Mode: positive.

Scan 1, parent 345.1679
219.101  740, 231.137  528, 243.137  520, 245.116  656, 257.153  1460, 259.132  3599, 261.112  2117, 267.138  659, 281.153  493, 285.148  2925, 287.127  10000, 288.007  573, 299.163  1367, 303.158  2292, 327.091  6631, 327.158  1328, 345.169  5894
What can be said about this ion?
C20H25O5+; most likely C20H24O5 as [M+H]+. No structure assigned. Observed at 623 s.
Assigned peaks: m/z 219.101 C13H15O3+ (loss of C7H10O2); m/z 231.137 C15H19O2+ (loss of C5H6O3); m/z 243.137 C16H19O2+ (loss of C4H6O3); m/z 245.116 C15H17O3+ (loss of C5H8O2); m/z 257.153 C17H21O2+ (loss of C3H4O3); m/z 259.132 C16H19O3+ (loss of C4H6O2); m/z 261.112 C15H17O4+ (loss of C5H8O); m/z 267.138 C18H19O2+ (loss of C2H6O3); m/z 281.153 C19H21O2+ (loss of CH2O2 + H2O); m/z 285.148 C18H21O3+ (loss of C2H4O2); m/z 287.127 C17H19O4+ (loss of C3H6O); m/z 299.163 C19H23O3+ (loss of CH2O2); m/z 303.158 C18H23O4+ (loss of C2H2O); m/z 327.158 C20H23O4+ (loss of H2O); m/z 345.169 C20H25O5+ precursor

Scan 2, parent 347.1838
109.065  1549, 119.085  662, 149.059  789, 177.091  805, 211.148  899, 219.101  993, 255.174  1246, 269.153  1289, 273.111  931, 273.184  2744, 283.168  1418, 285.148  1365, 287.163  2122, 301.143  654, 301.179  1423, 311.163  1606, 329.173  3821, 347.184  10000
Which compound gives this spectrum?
Ion formula C20H27O5+; adduct and structure open. Observed at 651 s.
Assigned peaks: m/z 109.065 C7H9O+; m/z 119.085 C9H11+; m/z 149.059 C9H9O2+ (loss of C11H18O3); m/z 177.091 C11H13O2+ (loss of C9H14O3); m/z 211.148 C16H19+ (loss of C4H8O5); m/z 219.101 C13H15O3+ (loss of C7H12O2); m/z 255.174 C18H23O+ (loss of C2H4O4); m/z 269.153 C18H21O2+ (loss of C2H6O3); m/z 273.111 C16H17O4+ (loss of C4H10O); m/z 273.184 C18H25O2+ (loss of C2H2O3); m/z 283.168 C19H23O2+ (loss of CH2O2 + H2O); m/z 285.148 C18H21O3+ (loss of C2H6O2); m/z 287.163 C18H23O3+ (loss of C2H4O2); m/z 301.143 C18H21O4+ (loss of C2H6O); m/z 301.179 C19H25O3+ (loss of CH2O2); m/z 311.163 C20H23O3+ (loss of 2 H2O); m/z 347.184 C20H27O5+ precursor

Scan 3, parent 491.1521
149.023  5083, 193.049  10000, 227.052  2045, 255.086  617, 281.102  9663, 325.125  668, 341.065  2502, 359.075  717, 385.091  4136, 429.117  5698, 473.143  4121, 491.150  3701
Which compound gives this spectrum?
[M+H]+ of C24H26O11; a weak lead is O=C(OCCO)c1ccc(C(=O)OCCOC(=O)c2ccc(C(=O)OCCOCCO)cc2)cc1 or something close to it. Class: Carboxylic acids and derivatives. Observed at 670 s.
Assigned peaks: m/z 149.023 C8H5O3+; m/z 193.049 C10H9O4+; m/z 255.086 C12H15O6+; m/z 281.102 C14H17O6+; m/z 341.065 C18H13O7+ (loss of C6H14O4); m/z 359.075 C18H15O8+ (loss of C6H12O3); m/z 385.091 C20H17O8+ (loss of C4H10O3); m/z 429.117 C22H21O9+ (loss of C2H6O2); m/z 473.143 C24H25O10+ (loss of H2O); m/z 491.150 C24H27O11+ precursor
Candidates for C24H26O11 [M+H]+, with the chance of each: 0.24 O=C(OCCO)c1ccc(C(=O)OCCOC(=O)c2ccc(C(=O)OCCOCCO)cc2)cc1; 0.76 not listed

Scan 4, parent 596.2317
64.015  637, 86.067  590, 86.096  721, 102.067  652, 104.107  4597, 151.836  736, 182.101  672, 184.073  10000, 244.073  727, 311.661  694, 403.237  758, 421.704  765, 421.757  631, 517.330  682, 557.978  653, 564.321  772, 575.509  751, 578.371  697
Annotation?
Ranked ion formulas (unconfirmed): C28H38NO13+ (43% of fragment height). By mass alone: 104.107 C5H14NO+, 86.096 C5H12N+. Observed at 691 s.

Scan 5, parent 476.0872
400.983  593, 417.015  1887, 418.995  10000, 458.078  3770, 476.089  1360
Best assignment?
Neutral losses: H2O to 458.078, C3H9N to 417.015. Observed at 703 s.

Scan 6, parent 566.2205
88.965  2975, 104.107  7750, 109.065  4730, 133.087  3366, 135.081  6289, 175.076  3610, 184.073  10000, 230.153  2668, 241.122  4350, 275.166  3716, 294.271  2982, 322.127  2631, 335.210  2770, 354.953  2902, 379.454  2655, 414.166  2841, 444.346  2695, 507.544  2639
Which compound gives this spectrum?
By mass alone: 104.107 C5H14NO+. Observed at 729 s.

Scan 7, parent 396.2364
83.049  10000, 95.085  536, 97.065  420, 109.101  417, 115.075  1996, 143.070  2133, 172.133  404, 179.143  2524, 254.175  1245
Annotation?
Best ion formula, uncertain: C21H34NO6+. Observed at 755 s.
Assigned peaks: m/z 83.049 C5H7O+; m/z 95.085 C7H11+; m/z 97.065 C6H9O+; m/z 109.101 C8H13+; m/z 115.075 C6H11O2+; m/z 143.070 C7H11O3+; m/z 172.133 C9H18NO2+; m/z 179.143 C12H19O+; m/z 254.175 C14H24NO3+ (loss of C7H10O3)

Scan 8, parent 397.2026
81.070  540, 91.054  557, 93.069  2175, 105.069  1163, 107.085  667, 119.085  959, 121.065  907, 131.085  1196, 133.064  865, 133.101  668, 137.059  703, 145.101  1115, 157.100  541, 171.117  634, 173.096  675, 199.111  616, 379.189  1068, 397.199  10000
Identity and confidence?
Ranked ion formulas (unconfirmed): C21H33O5S+ (90% of fragment height); C24H30ClN2O+ (90% of fragment height). If C21H33O5S+: fragments: 199.111 C14H15O+, 173.096 C12H13O+, 171.117 C13H15+, 157.100 C12H13+, 145.101 C11H13+, 137.059 C8H9O2+, 133.101 C10H13+, 133.064 C9H9O+, 131.085 C10H11+, 121.065 C8H9O+, 119.085 C9H11+, 107.085 C8H11+, 105.069 C8H9+, 93.069 C7H9+, 91.054 C7H7+, 81.070 C6H9+. Observed at 783 s.

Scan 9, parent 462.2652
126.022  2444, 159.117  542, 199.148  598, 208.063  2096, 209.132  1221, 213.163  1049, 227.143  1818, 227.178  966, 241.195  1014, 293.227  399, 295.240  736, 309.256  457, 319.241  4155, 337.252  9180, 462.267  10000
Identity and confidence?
Best ion formula, uncertain: C26H40NO4S+. Observed at 791 s.
Assigned peaks: m/z 126.022 C2H8NO3S+; m/z 159.117 C12H15+; m/z 199.148 C15H19+; m/z 208.063 C7H14NO4S+; m/z 209.132 C16H17+; m/z 213.163 C16H21+; m/z 227.143 C16H19O+; m/z 227.178 C17H23+; m/z 241.195 C18H25+; m/z 293.227 C22H29+ (loss of C4H11NO4S); m/z 295.240 C22H31+ (loss of C4H9NO4S); m/z 309.256 C23H33+ (loss of C3H7NO4S); m/z 319.241 C24H31+ (loss of C2H9NO4S); m/z 337.252 C24H33O+ (loss of C2H7NO3S); m/z 462.267 C26H40NO4S+ precursor

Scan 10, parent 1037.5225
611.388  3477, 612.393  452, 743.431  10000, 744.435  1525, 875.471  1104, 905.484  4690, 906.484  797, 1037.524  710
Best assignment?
Neutral losses: C5H8O4 to 905.484, C6H10O5 to 875.471. Observed at 798 s.

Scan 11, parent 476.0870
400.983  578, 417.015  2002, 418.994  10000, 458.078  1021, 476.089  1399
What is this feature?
Neutral losses: H2O to 458.078, C3H9N to 417.015. Observed at 831 s.

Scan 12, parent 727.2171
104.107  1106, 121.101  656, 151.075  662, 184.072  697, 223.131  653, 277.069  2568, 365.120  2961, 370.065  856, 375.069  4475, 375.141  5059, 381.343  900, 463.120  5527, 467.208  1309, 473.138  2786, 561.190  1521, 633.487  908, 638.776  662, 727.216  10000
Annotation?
Best ion formula, uncertain: C34H40NaO16+. Observed at 895 s.
Assigned peaks: m/z 121.101 C9H13+; m/z 151.075 C9H11O2+; m/z 184.072 C9H12O4+•; m/z 223.131 C11H20NaO3+; m/z 277.069 C12H14NaO6+; m/z 365.120 C16H22NaO8+; m/z 370.065 C17H15NaO8+•; m/z 375.069 C16H16NaO9+; m/z 375.141 C18H24NaO7+; m/z 463.120 C20H24NaO11+; m/z 727.216 C34H40NaO16+ precursor

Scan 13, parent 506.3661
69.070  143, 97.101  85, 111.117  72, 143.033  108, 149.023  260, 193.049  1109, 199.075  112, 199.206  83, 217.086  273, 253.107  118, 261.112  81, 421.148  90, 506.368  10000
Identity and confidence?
By mass alone: 143.033 C6H7O4+, 111.117 C8H15+, 97.101 C7H13+, 69.070 C5H9+. Observed at 905 s.

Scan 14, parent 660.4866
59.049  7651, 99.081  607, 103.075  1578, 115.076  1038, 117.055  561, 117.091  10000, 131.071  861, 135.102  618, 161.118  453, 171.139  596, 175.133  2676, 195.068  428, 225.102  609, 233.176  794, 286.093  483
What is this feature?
Best ion formula, uncertain: C32H70NO12+. The call may need more than this one scan. Observed at 914 s.
Assigned peaks: m/z 59.049 C3H7O+; m/z 99.081 C6H11O+; m/z 103.075 C5H11O2+; m/z 115.076 C6H11O2+; m/z 117.055 C5H9O3+; m/z 117.091 C6H13O2+; m/z 135.102 C6H15O3+; m/z 161.118 C8H17O3+; m/z 175.133 C9H19O3+

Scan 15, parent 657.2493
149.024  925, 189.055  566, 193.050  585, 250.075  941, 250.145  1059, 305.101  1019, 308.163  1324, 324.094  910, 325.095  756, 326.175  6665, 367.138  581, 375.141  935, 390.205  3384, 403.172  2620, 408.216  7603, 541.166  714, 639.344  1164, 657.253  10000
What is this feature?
Best ion formula, uncertain: C32H42NaO13+. A better scan would help confirm this. Observed at 915 s.

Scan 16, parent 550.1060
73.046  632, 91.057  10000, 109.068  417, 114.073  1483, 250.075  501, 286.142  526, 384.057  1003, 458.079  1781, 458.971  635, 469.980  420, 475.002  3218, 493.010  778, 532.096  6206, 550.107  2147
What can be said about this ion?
Neutral losses: H2O to 532.096. Observed at 941 s.

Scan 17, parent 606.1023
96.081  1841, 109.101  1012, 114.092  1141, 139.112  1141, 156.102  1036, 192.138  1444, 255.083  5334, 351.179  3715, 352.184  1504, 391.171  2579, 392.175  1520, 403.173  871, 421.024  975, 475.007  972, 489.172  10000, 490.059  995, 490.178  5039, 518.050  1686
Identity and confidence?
By mass alone: 156.102 C8H14NO2+, 139.112 C9H15O+, 114.092 C6H12NO+, 109.101 C8H13+, 96.081 C6H10N+. Observed at 943 s.

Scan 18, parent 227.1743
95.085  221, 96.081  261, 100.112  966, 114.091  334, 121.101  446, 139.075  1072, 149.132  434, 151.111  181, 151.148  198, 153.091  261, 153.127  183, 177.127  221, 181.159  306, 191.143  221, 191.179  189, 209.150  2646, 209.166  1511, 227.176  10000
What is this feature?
By mass alone: 153.127 C10H17O+, 153.091 C9H13O2+, 151.148 C11H19+, 151.111 C10H15O+, 149.132 C11H17+, 139.075 C8H11O2+, 121.101 C9H13+, 114.091 C6H12NO+, 100.112 C6H14N+, 96.081 C6H10N+, 95.085 C7H11+. Observed at 944 s.

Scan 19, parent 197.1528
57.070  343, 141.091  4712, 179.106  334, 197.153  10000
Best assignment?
C12H21O2+; most likely C12H20O2 as [M+H]+. No structure assigned. Observed at 972 s.
Assigned peaks: m/z 57.070 C4H9+ (loss of C8H12O2); m/z 141.091 C8H13O2+ (loss of C4H8); m/z 197.153 C12H21O2+ precursor

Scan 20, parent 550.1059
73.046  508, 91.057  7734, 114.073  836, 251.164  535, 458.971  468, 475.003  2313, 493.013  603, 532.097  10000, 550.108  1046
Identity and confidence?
Ranked ion formulas (unconfirmed): C17H28NO17S+ (58% of fragment height). Neutral losses: H2O to 532.097. Observed at 973 s.

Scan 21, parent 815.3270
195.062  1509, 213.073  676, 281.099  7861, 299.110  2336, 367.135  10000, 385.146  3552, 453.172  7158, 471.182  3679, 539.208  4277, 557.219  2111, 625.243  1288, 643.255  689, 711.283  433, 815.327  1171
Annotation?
[M+Na]+ of C36H56O19, probably CC(O)CC(=O)OC(C)CC(=O)OC(C)CC(=O)OC(C)CC(=O)OC(C)CC(=O)OC(C)CC(=O)OC(C)CC(=O)OC(C)CC(=O)OC(C)CC(=O)O. Class: Carboxylic acids and derivatives. Observed at 990 s.
Assigned peaks: m/z 195.062 C8H12NaO4+; m/z 213.073 C8H14NaO5+; m/z 281.099 C12H18NaO6+; m/z 299.110 C12H20NaO7+; m/z 367.135 C16H24NaO8+; m/z 385.146 C16H26NaO9+; m/z 453.172 C20H30NaO10+; m/z 471.182 C20H32NaO11+; m/z 539.208 C24H36NaO12+; m/z 557.219 C24H38NaO13+; m/z 625.243 C28H42NaO14+ (loss of C8H14O5); m/z 643.255 C28H44NaO15+ (loss of C8H12O4); m/z 815.327 C36H56NaO19+ precursor
Candidates for C36H56O19 [M+Na]+, with the chance of each: 0.79 CC(O)CC(=O)OC(C)CC(=O)OC(C)CC(=O)OC(C)CC(=O)OC(C)CC(=O)OC(C)CC(=O)OC(C)CC(=O)OC(C)CC(=O)OC(C)CC(=O)O; 0.21 not listed

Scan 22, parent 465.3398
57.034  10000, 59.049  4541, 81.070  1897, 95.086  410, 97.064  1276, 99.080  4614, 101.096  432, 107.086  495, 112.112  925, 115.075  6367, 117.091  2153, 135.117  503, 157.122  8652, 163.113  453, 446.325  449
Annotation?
C24H49O8+; most likely C24H48O8 as [M+H]+. No structure assigned. Class: Organooxygen compounds. Observed at 991 s.
Assigned peaks: m/z 57.034 C3H5O+; m/z 59.049 C3H7O+; m/z 81.070 C6H9+; m/z 95.086 C7H11+; m/z 97.064 C6H9O+; m/z 99.080 C6H11O+; m/z 101.096 C6H13O+; m/z 107.086 C8H11+; m/z 115.075 C6H11O2+; m/z 117.091 C6H13O2+; m/z 135.117 C10H15+; m/z 157.122 C9H17O2+
Candidates, with the chance of each: 0.16 C=CCOCC(C)OCC(C)OCC(C)OCC(C)OCC(C)OCC(C)OCC(C)O as [M+H]+ (in silico); 0.10 PPG (8), CC(O)COC(C)COC(C)COC(C)COC(C)COC(C)COC(C)COC(C)CO as [M+H-H2O]+; 0.74 not listed

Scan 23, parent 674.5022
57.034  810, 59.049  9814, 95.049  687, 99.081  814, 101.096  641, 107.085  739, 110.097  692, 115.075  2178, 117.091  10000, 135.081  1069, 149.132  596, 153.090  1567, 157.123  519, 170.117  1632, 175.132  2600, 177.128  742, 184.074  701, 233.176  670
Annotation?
[M+NH4]+ of C33H68O12, probably PPG (11), CC(O)COC(C)COC(C)COC(C)COC(C)COC(C)COC(C)COC(C)COC(C)COC(C)COC(C)CO. Class: Organooxygen compounds. Observed at 1004 s.
Assigned peaks: m/z 57.034 C3H5O+; m/z 59.049 C3H7O+; m/z 95.049 C6H7O+; m/z 99.081 C6H11O+; m/z 101.096 C6H13O+; m/z 107.085 C8H11+; m/z 115.075 C6H11O2+; m/z 117.091 C6H13O2+; m/z 135.081 C9H11O+; m/z 149.132 C11H17+; m/z 153.090 C9H13O2+; m/z 157.123 C9H17O2+; m/z 170.117 C9H16NO2+; m/z 175.132 C9H19O3+; m/z 177.128 C12H17O+; m/z 184.074 C12H10NO+
Candidates for C33H68O12 [M+NH4]+, with the chance of each: 0.88 PPG (11), CC(O)COC(C)COC(C)COC(C)COC(C)COC(C)COC(C)COC(C)COC(C)COC(C)COC(C)CO; 0.12 not listed

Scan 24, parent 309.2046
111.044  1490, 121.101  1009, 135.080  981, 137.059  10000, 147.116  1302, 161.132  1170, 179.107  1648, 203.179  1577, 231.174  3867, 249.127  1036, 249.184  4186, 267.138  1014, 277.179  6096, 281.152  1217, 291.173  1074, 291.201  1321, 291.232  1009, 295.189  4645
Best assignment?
C18H29O4+; most likely C18H28O4 as [M+H]+. No structure assigned. Observed at 1037 s.
Assigned peaks: m/z 111.044 C6H7O2+ (loss of C12H22O2); m/z 121.101 C9H13+ (loss of C9H16O4); m/z 135.080 C9H11O+ (loss of C9H18O3); m/z 137.059 C8H9O2+ (loss of C10H20O2); m/z 147.116 C11H15+ (loss of C7H14O4); m/z 161.132 C12H17+ (loss of C6H12O4); m/z 179.107 C11H15O2+ (loss of C7H14O2); m/z 203.179 C15H23+ (loss of C3H6O4); m/z 231.174 C16H23O+ (loss of C2H6O3); m/z 249.184 C16H25O2+ (loss of C2H4O2); m/z 277.179 C17H25O3+ (loss of CH4O); m/z 295.189 C17H27O4+ (loss of CH2)

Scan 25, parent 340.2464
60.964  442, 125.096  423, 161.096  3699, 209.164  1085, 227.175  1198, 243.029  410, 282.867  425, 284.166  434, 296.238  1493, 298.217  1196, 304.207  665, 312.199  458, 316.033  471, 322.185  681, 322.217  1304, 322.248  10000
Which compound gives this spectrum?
Ion formula C19H34NO4+; adduct and structure open. This ion alone may not settle the call. Observed at 1040 s.

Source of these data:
Source given for the study: environmental samples
Acquired on: LTQ Orbitrap Elite
Material: bulk seawater dissolved organic matter
Extract: solid phase extraction, PPL 200 mg
Study: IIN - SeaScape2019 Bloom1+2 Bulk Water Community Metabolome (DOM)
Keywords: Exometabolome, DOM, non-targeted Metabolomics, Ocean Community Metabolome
